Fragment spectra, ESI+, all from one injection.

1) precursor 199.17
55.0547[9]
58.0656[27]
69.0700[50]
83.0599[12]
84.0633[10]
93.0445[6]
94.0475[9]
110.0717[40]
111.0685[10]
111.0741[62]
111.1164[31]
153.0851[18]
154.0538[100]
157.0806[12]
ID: By mass alone: 111.1164 C8H15+, 69.0700 C5H9+, 55.0547 C4H7+. Elutes at 566 s.

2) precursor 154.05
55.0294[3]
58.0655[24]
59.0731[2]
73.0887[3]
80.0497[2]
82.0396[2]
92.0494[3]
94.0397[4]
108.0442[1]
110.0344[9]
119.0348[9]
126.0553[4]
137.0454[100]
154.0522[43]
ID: By mass alone: 137.0454 C5H5N4O+, 110.0344 C4H4N3O+. Elutes at 565 s.

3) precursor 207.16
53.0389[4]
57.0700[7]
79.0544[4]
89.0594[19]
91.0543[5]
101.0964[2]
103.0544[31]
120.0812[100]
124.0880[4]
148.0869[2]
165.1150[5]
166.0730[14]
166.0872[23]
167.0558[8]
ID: By mass alone: 120.0812 C8H10N+, 89.0594 C4H9O2+, 57.0700 C4H9+. Often a marker: 120.0812 (phenylalanine immonium), 89.0594 (polyethylene glycol unit); isomers are possible. Elutes at 550 s.

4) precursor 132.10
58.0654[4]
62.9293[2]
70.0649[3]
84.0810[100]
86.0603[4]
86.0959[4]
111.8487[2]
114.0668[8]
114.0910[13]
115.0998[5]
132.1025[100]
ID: By mass alone: 114.0910 C6H12NO+. Elutes at 546 s.

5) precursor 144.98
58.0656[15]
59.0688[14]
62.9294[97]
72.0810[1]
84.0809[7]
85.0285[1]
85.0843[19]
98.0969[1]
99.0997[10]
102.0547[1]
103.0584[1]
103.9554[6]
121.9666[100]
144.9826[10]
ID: Likely inorganic or metal-containing ion. A better scan would help confirm this. Estimated probability 0.78. Elutes at 570 s.

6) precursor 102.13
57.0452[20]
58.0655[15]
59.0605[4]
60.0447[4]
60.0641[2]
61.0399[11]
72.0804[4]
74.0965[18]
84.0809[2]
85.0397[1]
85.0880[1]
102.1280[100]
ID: By mass alone: 58.0655 C3H8N+. Elutes at 571 s.

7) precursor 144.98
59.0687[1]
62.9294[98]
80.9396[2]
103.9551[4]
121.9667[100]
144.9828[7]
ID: Likely inorganic or metal-containing ion. Estimated probability 0.80. Elutes at 554 s.

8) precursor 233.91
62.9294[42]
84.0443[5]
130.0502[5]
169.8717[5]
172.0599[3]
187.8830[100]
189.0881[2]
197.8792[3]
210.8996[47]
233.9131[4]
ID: Likely inorganic or metal-containing ion. Estimated probability 0.80. Elutes at 573 s.

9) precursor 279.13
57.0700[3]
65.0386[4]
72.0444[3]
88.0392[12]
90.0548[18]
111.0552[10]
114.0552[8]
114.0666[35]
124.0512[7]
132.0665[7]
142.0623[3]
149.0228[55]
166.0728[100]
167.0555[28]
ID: By mass alone: 166.0728 C6H8N5O+, 114.0666 C4H8N3O+, 114.0552 C5H8NO2+, 111.0552 C5H7N2O+, 90.0548 C3H8NO2+, 88.0392 C3H6NO2+. Elutes at 555 s.

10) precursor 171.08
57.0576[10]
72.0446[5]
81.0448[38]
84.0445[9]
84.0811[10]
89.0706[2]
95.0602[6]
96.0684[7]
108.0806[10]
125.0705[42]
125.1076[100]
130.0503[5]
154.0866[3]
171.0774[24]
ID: By mass alone: 108.0806 C7H10N+. Elutes at 557 s.

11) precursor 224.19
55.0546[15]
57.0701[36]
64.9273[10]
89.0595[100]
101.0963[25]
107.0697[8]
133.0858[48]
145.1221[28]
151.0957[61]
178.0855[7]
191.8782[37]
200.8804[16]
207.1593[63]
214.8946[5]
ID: Not annotated. Elutes at 549 s.

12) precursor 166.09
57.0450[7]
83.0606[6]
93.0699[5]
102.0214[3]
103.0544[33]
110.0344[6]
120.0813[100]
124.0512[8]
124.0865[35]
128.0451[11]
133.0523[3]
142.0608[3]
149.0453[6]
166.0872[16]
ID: No confident match or formula. Elutes at 559 s.

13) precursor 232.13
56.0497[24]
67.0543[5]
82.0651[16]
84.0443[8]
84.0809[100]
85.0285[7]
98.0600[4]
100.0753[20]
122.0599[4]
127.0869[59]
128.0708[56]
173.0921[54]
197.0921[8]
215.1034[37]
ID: By mass alone: 173.0921 C7H13N2O3+, 128.0708 C6H10NO2+, 127.0869 C6H11N2O+, 100.0753 C5H10NO+, 85.0285 C4H5O2+, 84.0809 C5H10N+, 84.0443 C4H6NO+, 82.0651 C5H8N+, 56.0497 C3H6N+. Often a marker: 84.0809 (lysine or pipecolate immonium); isomers are possible. Elutes at 566 s.

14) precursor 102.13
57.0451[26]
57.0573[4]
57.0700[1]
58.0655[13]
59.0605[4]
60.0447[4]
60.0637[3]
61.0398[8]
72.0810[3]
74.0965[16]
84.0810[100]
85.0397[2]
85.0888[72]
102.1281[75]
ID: By mass alone: 58.0655 C3H8N+. Elutes at 554 s.

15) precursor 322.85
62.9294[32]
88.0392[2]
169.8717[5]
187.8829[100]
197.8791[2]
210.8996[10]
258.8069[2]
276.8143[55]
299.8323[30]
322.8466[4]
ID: Likely inorganic or metal-containing ion. Estimated probability 0.80. Elutes at 560 s.

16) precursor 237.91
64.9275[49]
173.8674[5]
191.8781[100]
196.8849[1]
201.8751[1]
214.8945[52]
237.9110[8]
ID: Likely inorganic or metal-containing ion. Estimated probability 0.80. Elutes at 544 s.

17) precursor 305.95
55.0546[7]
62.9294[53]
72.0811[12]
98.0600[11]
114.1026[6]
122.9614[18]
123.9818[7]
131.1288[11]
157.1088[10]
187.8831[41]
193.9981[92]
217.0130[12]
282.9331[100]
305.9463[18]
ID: By mass alone: 98.0600 C5H8NO+, 72.0811 C4H10N+, 55.0546 C4H7+. Elutes at 554 s.

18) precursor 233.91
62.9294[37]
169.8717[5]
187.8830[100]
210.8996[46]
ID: Likely inorganic or metal-containing ion. Estimated probability 0.80. Elutes at 557 s.

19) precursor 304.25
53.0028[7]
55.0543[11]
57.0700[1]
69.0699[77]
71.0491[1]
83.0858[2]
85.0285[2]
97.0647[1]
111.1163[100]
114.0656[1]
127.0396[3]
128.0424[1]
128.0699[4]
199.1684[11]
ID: By mass alone: 69.0699 C5H9+, 55.0543 C4H7+. Elutes at 551 s.

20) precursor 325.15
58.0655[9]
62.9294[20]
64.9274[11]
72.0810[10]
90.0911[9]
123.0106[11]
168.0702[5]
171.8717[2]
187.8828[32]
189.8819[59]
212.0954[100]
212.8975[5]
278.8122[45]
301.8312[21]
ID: By mass alone: 90.0911 C4H12NO+, 72.0810 C4H10N+, 58.0655 C3H8N+. Elutes at 543 s.

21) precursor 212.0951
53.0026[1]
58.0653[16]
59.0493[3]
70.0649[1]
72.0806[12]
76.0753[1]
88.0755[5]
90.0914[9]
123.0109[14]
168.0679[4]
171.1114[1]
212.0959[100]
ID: By mass alone: 90.0914 C4H12NO+, 88.0755 C4H10NO+, 72.0806 C4H10N+, 70.0649 C4H8N+, 59.0493 C3H7O+, 58.0653 C3H8N+. Elutes at 564 s.

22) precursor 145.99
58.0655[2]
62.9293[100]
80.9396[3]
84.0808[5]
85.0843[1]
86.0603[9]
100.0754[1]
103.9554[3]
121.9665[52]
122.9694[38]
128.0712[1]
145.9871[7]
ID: Likely inorganic or metal-containing ion. Estimated probability 0.80. Elutes at 554 s.

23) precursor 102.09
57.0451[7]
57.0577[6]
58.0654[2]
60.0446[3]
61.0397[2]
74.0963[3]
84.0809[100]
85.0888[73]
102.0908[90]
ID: By mass alone: 84.0809 C5H10N+, 57.0451 C2H5N2+. Often a marker: 84.0809 (lysine or pipecolate immonium); isomers are possible. Elutes at 545 s.

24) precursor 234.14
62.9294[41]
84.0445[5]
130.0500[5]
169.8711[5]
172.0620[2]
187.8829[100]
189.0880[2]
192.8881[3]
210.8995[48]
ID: No confident match or formula. Elutes at 572 s.

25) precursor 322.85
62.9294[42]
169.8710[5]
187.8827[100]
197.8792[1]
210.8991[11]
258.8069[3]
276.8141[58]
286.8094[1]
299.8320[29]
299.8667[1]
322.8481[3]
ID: Likely inorganic or metal-containing ion. Estimated probability 0.80. Elutes at 544 s.

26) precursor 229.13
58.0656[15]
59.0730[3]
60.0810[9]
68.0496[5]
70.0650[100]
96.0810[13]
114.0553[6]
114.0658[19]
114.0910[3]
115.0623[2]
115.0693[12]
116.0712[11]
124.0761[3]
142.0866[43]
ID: By mass alone: 142.0866 C7H12NO2+, 114.0658 C4H8N3O+, 114.0553 C5H8NO2+, 96.0810 C6H10N+, 70.0650 C4H8N+, 60.0810 C3H10N+, 58.0656 C3H8N+. Often a marker: 70.0650 (proline immonium); isomers are possible. Elutes at 543 s.

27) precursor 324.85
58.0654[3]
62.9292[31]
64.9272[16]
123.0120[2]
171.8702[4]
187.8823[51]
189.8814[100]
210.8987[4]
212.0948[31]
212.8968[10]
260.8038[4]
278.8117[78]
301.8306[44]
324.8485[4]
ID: Likely inorganic or metal-containing ion. Estimated probability 0.80. Elutes at 562 s.

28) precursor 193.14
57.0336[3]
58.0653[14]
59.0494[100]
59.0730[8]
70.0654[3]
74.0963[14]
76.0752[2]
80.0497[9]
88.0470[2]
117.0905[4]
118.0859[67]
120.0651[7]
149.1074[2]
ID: By mass alone: 120.0651 C4H10NO3+, 118.0859 C5H12NO2+. Elutes at 575 s.

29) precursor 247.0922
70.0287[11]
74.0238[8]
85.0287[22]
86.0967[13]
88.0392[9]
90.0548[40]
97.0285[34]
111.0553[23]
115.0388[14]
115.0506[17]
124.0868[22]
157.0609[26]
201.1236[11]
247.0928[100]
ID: By mass alone: 157.0609 C6H9N2O3+, 124.0868 C6H10N3+, 115.0506 C4H7N2O2+, 115.0388 C5H7O3+, 111.0553 C5H7N2O+, 97.0285 C5H5O2+, 90.0548 C3H8NO2+, 88.0392 C3H6NO2+, 86.0967 C5H12N+, 85.0287 C4H5O2+, 74.0238 C2H4NO2+, 70.0287 C3H4NO+. Often a marker: 86.0967 (leucine or isoleucine immonium); isomers are possible. Elutes at 556 s.

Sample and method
Source: Homo sapiens
MS platform: Q Exactive
Run details: method: pHILIC, Q Exactive, positive mode MS/MS; smoking: ExSmoker; material: urine; clinical group: resistant hypertension patients; extract: chloroform/methanol/water (1:3:1)
Study: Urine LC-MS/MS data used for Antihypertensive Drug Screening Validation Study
